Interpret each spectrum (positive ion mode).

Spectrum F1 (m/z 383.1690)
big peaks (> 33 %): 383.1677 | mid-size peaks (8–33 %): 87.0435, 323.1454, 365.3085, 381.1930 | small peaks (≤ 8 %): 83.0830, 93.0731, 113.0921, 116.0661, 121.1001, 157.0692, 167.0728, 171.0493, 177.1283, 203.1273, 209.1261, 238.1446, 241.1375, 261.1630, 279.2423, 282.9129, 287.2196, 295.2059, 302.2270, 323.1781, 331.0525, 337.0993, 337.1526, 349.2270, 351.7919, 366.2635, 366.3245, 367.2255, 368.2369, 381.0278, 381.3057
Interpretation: Best ion formula, uncertain: C17H28NaO8+. This scan alone may not settle the call. Eluted at 4.6 min.

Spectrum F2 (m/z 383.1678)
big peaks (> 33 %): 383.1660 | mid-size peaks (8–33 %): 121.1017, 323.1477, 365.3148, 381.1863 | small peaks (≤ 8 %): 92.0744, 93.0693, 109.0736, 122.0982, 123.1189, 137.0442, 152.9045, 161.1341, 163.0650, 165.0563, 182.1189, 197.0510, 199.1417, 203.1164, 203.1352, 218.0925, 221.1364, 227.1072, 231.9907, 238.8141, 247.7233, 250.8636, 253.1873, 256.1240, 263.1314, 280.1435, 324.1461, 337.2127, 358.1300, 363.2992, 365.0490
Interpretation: Best ion formula, uncertain: C17H28NaO8+. Eluted at 4.6 min.

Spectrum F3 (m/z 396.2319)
big peaks (> 33 %): 142.0279, 255.2111 [C19H27+] | mid-size peaks (8–33 %): 90.9780, 143.0341, 145.0929, 147.1154, 148.1231, 149.1297, 151.0764, 171.1128 [C8H15N2O2+], 174.9921, 191.1108, 198.0573 [C9H12NO2S+], 229.1194, 241.0764 [C11H15NO3S+•], 255.1597, 283.0702, 309.8175, 331.2464, 376.9873, 380.2712, 381.3158, 391.8994 | small peaks (≤ 8 %): 131.0884 [C7H15S+], 161.1275 [C7H17N2O2+], 171.0753 [C7H11N2O3+], 215.9621, 220.0619, 247.9746, 293.2264, 295.0023, 317.2422, 333.2425, 350.1656, 360.2747, 376.2178
Interpretation: Best ion formula, uncertain: C20H34N3O3S+. Confidence 0.66. Eluted at 4.6 min.

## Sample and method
Organism or sample type: Homo sapiens
Mass spectrometer: maXis
Study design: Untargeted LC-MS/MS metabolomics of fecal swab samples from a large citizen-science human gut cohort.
Clinical group: healthy
Material: feces
Extract: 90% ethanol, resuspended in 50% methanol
Study: AmericanGut3K dataset
